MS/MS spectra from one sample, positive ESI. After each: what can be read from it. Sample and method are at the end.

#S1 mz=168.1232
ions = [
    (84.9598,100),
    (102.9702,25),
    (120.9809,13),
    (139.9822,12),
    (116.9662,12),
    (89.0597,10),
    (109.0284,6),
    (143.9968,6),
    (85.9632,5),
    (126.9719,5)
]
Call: C6H18NO4+; most likely C6H14O4 as [M+NH4]+. No structure assigned. Some main peaks are unassigned, so the spectrum may be mixed. RT = 662 s

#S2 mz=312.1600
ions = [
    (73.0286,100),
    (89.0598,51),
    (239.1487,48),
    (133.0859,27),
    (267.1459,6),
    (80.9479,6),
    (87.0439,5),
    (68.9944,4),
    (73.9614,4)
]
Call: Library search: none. No formula scored well. Small ions: 133.0859 C6H13O3+, 89.0598 C4H9O2+, 73.0286 C3H5O2+. RT = 574 s

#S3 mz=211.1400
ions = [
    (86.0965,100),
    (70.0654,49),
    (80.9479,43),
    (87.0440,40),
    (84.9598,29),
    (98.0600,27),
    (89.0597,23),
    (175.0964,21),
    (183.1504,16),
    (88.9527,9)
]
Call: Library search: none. No formula scored well. Small ions: 89.0597 C4H9O2+, 87.0440 C4H7O2+, 86.0965 C5H12N+, 70.0654 C4H8N+. RT = 404 s

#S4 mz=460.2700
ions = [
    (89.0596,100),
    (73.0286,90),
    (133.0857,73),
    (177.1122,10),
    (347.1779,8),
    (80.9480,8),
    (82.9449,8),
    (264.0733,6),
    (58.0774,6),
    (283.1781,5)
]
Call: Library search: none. Formula candidates: C26H38NO6+ 0.16. Small ions: 133.0857 C6H13O3+, 89.0596 C4H9O2+, 73.0286 C3H5O2+. RT = 574 s

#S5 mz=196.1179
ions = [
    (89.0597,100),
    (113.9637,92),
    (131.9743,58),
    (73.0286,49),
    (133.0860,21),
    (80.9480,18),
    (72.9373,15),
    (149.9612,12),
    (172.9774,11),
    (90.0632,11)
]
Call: [M+NH4]+ of C7H14O5; a weak lead is 2-[2-(2-hydroxyethoxy)ethoxy]ethyl formate, O=COCCOCCOCCO or something close to it. Some main peaks are unassigned, so the spectrum may be mixed. RT = 505 s

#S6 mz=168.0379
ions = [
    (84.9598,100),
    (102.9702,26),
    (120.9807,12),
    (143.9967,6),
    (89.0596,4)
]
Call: Reads as inorganic or metal-containing ion. RT = 421 s

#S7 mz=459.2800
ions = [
    (89.0598,100,"C4H9O2+ (piece *CCOCCO)"),
    (133.0861,60,"C6H13O3+ (piece *CCOCCOCCO)"),
    (73.0289,25,"C3H5O2+"),
    (82.9453,6),
    (59.9612,5),
    (55.0167,4)
]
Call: [M+H]+ of C20H42O11, probably decaethylene glycol, OCCOCCOCCOCCOCCOCCOCCOCCOCCOCCO. Class: Organooxygen compounds. RT = 685 s.
Candidates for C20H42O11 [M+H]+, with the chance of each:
90% decaethylene glycol, OCCOCCOCCOCCOCCOCCOCCOCCOCCOCCO
10% not listed

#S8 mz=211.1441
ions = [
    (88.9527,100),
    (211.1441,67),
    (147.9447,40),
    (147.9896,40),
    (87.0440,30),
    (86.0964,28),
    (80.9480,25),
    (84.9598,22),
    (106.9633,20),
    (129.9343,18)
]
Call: Composition C11H19N2O2+; not identified further. Some main peaks are unassigned, so the spectrum may be mixed. RT = 625 s

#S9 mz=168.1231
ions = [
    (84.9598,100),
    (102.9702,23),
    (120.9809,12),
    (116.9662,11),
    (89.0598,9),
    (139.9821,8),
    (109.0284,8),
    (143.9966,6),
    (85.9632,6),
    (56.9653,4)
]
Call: C6H18NO4+; most likely C6H14O4 as [M+NH4]+. No structure assigned. Some main peaks are unassigned, so the spectrum may be mixed. RT = 684 s

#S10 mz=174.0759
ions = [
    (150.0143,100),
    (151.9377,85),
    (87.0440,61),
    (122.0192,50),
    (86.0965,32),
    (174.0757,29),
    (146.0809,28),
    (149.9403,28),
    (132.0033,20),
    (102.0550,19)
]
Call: Ion formula probably C7H12NO4+. This spectrum alone may not be enough to confirm it. Some main peaks are unassigned, so the spectrum may be mixed. RT = 417 s

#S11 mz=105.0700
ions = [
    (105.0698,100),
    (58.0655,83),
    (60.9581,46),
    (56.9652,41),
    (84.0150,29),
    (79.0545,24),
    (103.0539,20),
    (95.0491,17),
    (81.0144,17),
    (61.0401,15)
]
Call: Ion formula probably C8H9+. Possibly formed in the source. Some main peaks are unassigned, so the spectrum may be mixed. RT = 408 s

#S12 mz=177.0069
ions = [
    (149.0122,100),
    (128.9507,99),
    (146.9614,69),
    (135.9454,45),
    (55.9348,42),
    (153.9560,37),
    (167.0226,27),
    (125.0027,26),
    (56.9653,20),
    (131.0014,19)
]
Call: Reads as iron adduct ion (FeC2H9N4O2+). RT = 429 s

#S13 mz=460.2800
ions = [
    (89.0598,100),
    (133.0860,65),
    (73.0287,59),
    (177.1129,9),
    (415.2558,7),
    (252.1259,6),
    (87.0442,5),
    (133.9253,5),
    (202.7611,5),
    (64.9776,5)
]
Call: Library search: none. Formula candidates: C25H38N3O5+ 0.37. Small ions: 133.0860 C6H13O3+, 89.0598 C4H9O2+, 87.0442 C4H7O2+, 73.0287 C3H5O2+. RT = 638 s

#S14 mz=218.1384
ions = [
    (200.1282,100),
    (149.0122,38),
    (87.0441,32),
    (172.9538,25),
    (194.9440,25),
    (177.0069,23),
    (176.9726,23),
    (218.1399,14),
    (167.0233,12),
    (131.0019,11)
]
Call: Ion formula probably C10H20NO4+. This spectrum alone may not be enough to confirm it. RT = 645 s

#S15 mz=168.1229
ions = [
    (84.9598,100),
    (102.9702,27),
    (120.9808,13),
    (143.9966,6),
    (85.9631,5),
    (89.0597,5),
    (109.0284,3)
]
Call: C6H18NO4+; most likely C6H14O4 as [M+NH4]+. No structure assigned. Some main peaks are unassigned, so the spectrum may be mixed. RT = 432 s

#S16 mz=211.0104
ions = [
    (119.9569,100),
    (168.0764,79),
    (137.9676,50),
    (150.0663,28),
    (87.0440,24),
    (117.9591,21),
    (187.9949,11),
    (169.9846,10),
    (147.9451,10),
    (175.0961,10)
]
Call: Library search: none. No formula scored well. RT = 600 s

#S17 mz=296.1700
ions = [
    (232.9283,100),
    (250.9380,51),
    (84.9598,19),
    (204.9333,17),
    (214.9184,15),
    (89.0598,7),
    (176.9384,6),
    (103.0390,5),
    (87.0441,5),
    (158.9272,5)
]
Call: Ion formula probably C12H26NO7+. Some main peaks are unassigned, so the spectrum may be mixed. RT = 443 s

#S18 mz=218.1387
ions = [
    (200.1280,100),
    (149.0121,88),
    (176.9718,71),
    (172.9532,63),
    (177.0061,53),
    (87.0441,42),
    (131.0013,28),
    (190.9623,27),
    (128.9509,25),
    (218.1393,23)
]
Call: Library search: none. No formula scored well. Precursor loses H2O to 200.1280. Small ions: 87.0441 C4H7O2+. RT = 395 s

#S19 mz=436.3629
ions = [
    (89.0597,100),
    (73.0286,83,"C3H5O2+"),
    (195.1223,80,"C8H19O5+"),
    (133.0859,41),
    (57.0703,34,"C4H9+"),
    (71.0858,29,"C5H11+"),
    (85.1013,29,"C6H13+"),
    (391.3442,12),
    (279.1111,9),
    (177.1127,9)
]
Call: C23H50NO6+; most likely C23H46O6 as [M+NH4]+. No structure assigned. Class: Carboxylic acids and derivatives. RT = 579 s.
Candidates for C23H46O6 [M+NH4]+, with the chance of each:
21% CCCCCCCCCCCCCCOCCOCCOCCOCCOC=O (in silico)
79% not listed

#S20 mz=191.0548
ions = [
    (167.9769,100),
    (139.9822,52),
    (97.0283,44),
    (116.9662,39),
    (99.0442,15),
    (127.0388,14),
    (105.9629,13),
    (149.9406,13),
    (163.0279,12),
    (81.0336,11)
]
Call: Ion formula probably C7H11O6+. This spectrum alone may not be enough to confirm it. Some main peaks are unassigned, so the spectrum may be mixed. RT = 674 s

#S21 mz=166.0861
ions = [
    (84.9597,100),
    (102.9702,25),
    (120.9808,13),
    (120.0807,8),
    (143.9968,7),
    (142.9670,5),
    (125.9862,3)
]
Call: Composition C9H12NO2+; not identified further. Some main peaks are unassigned, so the spectrum may be mixed. RT = 399 s

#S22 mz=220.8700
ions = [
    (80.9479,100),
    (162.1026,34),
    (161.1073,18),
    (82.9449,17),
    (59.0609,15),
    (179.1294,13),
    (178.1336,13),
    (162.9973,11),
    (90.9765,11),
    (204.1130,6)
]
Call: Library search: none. No formula scored well. RT = 587 s

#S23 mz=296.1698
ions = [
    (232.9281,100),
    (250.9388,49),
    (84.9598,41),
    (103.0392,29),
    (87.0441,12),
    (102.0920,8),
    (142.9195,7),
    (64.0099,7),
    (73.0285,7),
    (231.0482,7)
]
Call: Ion formula probably C12H26NO7+. Some main peaks are unassigned, so the spectrum may be mixed. RT = 658 s

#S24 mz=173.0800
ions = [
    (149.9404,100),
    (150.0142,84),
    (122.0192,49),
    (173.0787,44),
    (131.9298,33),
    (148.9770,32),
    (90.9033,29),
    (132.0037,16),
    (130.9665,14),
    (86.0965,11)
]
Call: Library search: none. No formula scored well. RT = 685 s

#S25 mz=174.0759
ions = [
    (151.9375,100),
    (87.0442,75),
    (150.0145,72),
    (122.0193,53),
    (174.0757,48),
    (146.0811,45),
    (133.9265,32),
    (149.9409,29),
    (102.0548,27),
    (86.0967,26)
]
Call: Ion formula probably C7H12NO4+. This spectrum alone may not be enough to confirm it. Some main peaks are unassigned, so the spectrum may be mixed. RT = 680 s

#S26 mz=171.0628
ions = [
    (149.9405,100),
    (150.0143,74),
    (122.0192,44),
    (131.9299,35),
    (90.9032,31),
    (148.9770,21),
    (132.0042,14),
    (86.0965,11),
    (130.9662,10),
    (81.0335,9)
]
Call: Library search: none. No formula scored well. RT = 718 s

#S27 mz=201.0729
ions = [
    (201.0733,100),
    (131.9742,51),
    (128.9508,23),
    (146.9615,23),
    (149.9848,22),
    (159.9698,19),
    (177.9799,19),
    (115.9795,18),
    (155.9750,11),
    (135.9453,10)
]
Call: Reads as inorganic or metal-containing ion. RT = 609 s

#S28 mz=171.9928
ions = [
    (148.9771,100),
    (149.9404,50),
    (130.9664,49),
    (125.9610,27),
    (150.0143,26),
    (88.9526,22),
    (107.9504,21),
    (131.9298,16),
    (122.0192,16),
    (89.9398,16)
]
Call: Reads as inorganic or metal-containing ion. RT = 626 s

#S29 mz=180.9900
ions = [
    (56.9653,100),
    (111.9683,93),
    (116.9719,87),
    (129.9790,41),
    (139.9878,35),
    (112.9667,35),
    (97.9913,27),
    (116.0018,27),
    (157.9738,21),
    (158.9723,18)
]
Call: Reads as inorganic or metal-containing ion. RT = 609 s

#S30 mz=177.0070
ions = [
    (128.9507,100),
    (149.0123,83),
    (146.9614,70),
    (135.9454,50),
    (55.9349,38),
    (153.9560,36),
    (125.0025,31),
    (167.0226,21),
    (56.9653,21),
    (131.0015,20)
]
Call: Reads as iron adduct ion (FeC2H9N4O2+). RT = 687 s

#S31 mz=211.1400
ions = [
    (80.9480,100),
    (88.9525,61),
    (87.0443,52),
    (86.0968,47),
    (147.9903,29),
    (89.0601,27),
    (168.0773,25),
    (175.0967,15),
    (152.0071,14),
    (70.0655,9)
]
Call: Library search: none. No formula scored well. Small ions: 87.0443 C4H7O2+. RT = 481 s

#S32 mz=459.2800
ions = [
    (89.0597,100,"C4H9O2+ (piece *CCOCCO)"),
    (133.0863,49,"C6H13O3+ (piece *CCOCCOCCO)"),
    (73.0286,12,"C3H5O2+"),
    (380.0537,6),
    (296.0481,6),
    (144.1391,5),
    (55.0064,4)
]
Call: [M+H]+ of C20H42O11, probably decaethylene glycol, OCCOCCOCCOCCOCCOCCOCCOCCOCCOCCO. Class: Organooxygen compounds. RT = 432 s.
Candidates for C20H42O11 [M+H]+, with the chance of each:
90% decaethylene glycol, OCCOCCOCCOCCOCCOCCOCCOCCOCCOCCO
10% not listed

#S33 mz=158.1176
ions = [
    (72.0811,100,"C4H10N+ (C4H6O2 lost)"),
    (112.1120,95,"C7H14N+ (CH2O2 lost)"),
    (128.9506,45),
    (55.9348,45),
    (117.9598,41),
    (86.0965,40,"C5H12N+ (C3H4O2 lost)"),
    (90.9766,27),
    (102.0914,26,"C5H12NO+ (C3H4O lost)"),
    (70.0654,25,"C4H8N+ (C4H8O2 lost)"),
    (153.9557,24)
]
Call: C8H16NO2+; most likely C8H15NO2 as [M+H]+. No structure assigned. RT = 519 s

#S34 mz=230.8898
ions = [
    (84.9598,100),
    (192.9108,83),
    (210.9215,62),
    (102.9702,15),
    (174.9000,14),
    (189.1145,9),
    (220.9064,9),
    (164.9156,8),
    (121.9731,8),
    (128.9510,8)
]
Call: Reads as inorganic or metal-containing ion. RT = 624 s

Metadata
MS platform: Q Exactive
This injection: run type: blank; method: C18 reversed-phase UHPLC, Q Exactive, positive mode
Study: EMP 500 Metabolomics
